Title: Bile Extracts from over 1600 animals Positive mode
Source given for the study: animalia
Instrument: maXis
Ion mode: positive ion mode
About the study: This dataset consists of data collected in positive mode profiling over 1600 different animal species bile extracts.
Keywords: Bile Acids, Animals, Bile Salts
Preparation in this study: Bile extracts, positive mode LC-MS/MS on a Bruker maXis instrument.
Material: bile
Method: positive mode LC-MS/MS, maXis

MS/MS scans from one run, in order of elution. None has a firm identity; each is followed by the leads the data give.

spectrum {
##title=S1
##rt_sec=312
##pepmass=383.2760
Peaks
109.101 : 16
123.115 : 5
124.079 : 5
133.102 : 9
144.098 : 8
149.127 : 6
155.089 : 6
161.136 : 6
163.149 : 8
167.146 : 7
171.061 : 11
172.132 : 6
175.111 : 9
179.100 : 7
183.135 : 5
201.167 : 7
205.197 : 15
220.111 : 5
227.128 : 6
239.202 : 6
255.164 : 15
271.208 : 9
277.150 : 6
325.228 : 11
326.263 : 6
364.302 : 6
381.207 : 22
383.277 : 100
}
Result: Ion formula probably C20H40NaO5+. This ion alone may not settle the call.

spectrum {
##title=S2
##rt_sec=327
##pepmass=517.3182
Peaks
105.069 : 10 "C8H9+"
126.023 : 16
145.102 : 15 "C11H13+"
146.982 : 10
147.116 : 18 "C11H15+"
159.119 : 18 "C9H19S+"
161.134 : 14 "C9H21S+"
184.074 : 22
199.144 : 16
201.164 : 15 "C15H21+"
208.065 : 16
213.164 : 29 "C16H21+"
214.167 : 12
215.178 : 12 "C16H23+"
227.143 : 15 "C16H19O+"
227.181 : 16
241.194 : 10 "C18H25+"
255.206 : 14
311.259 : 10 "C19H35O3+"
319.246 : 13
337.252 : 18
365.319 : 45 "C24H45S+"
366.323 : 16
383.330 : 37 "C24H47OS+"
401.337 : 17
462.269 : 28
463.284 : 100 "C27H43O4S+ (3 H2O lost)"
464.286 : 38
}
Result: Ion C27H49O7S+, likely [M+H]+ of C27H48O7S; structure open. Likely class: Steroids and steroid derivatives. Confidence 0.85.
Possible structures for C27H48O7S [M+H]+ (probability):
0.13 CC(CCCC(C)C1CCC2C3C(O)CC4CC(O)CCC4(C)C3CC(O)C12C)COS(=O)(=O)O (in silico)
0.87 something else

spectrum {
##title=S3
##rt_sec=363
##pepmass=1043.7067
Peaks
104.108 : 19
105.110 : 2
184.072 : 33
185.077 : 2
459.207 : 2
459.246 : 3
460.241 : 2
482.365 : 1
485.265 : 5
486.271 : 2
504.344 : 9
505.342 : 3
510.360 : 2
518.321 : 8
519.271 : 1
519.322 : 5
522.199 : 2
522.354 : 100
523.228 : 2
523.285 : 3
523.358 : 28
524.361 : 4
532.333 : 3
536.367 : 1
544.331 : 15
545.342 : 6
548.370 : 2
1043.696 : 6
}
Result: The ion is C52H105N2O14P2+. Some main peaks are unassigned, so the spectrum may be mixed.

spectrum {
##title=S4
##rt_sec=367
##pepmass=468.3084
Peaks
95.073 : 6
95.089 : 5
98.988 : 16
104.106 : 16 "C5H14NO+"
105.058 : 5
109.096 : 8
124.999 : 10 "C2H6O4P+"
131.076 : 5
140.070 : 10 "C7H10NO2+"
169.098 : 5 "C6H18O3P+"
177.170 : 5
184.070 : 35
200.141 : 5
253.199 : 5
290.273 : 7
296.232 : 9 "C14H35NO3P+"
296.325 : 100
297.258 : 5
297.332 : 13
314.316 : 8
327.200 : 13
327.290 : 67 "C20H39O3+"
328.243 : 9
328.289 : 27
357.227 : 6
363.219 : 7
380.303 : 5
394.365 : 5
}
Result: Ion formula probably C22H47NO7P+. Likely class: Glycerophospholipids. Confidence 0.66.

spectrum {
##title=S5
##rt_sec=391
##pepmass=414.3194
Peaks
98.984 : 16
103.053 : 6 "C8H7+"
107.043 : 8
121.065 : 100 "C8H9O+"
122.067 : 7
133.080 : 12
135.116 : 6 "C10H15+"
137.095 : 6 "C9H13O+"
149.074 : 8
149.098 : 14
150.072 : 7
153.134 : 6
155.009 : 11
163.146 : 9 "C12H19+"
165.090 : 29 "C10H13O2+"
173.137 : 9
184.074 : 6
209.115 : 17 "C12H17O3+"
211.138 : 6
247.192 : 18 "C13H27O4+"
247.208 : 21
271.151 : 32 "C14H23O5+"
272.143 : 6
291.232 : 22
313.272 : 17 "C19H37O3+"
314.271 : 16 "C18H36NO3+"
331.264 : 10 "C22H35O2+ (CH9NO3 lost)"
331.296 : 6
}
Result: Ion formula probably C23H44NO5+. Confidence 0.80.

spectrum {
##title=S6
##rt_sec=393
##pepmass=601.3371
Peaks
95.088 : 4
104.106 : 4
125.132 : 2
137.132 : 2
145.099 : 3
147.112 : 3
149.134 : 3
159.122 : 7
161.129 : 4
173.131 : 3
177.128 : 3
181.006 : 4
184.073 : 26
185.081 : 3
185.135 : 3
199.021 : 45 "C8H7O6+"
217.030 : 100
218.032 : 5
285.278 : 4 "C18H37O2+"
341.210 : 2
341.302 : 76 "C21H41O3+"
342.310 : 25
343.307 : 3
367.269 : 2
367.334 : 11
368.331 : 3
385.333 : 4
473.298 : 2
}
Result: Ion formula probably C27H54O12P+. A better scan would help confirm this. Confidence 0.74.

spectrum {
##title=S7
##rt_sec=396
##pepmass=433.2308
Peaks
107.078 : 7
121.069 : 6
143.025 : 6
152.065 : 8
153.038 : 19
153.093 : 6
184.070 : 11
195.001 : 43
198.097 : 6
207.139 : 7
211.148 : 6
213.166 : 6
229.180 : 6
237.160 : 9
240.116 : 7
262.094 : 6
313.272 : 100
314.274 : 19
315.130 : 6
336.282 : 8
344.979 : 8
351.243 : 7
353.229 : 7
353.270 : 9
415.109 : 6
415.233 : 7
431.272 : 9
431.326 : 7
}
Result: Ion formula probably C19H39NaO7P+.

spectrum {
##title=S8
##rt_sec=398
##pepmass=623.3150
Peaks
176.992 : 15 "C3H7NaO5P+"
195.002 : 7 "C3H9NaO6P+"
203.052 : 17 "C6H12NaO6+"
265.007 : 43
283.018 : 100
284.023 : 5
297.238 : 4 "C16H34NaO3+"
331.955 : 7
341.303 : 88 "C21H41O3+"
342.307 : 18
357.056 : 12
381.297 : 7
393.968 : 12
413.975 : 10
415.972 : 6
443.251 : 57 "C21H41NaO6P+"
444.255 : 13
445.259 : 4
455.990 : 9
461.261 : 30 "C21H43NaO7P+"
462.268 : 6
475.991 : 10
477.988 : 15
540.007 : 42
541.008 : 6
558.017 : 15
605.308 : 7 "C27H51NaO11P+ (H2O lost)"
623.316 : 84 "C27H53NaO12P+ precursor"
}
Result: Tentatively the lipid LPI 18:0 (C27H53O12P, [M+Na]+). Confidence 0.70.
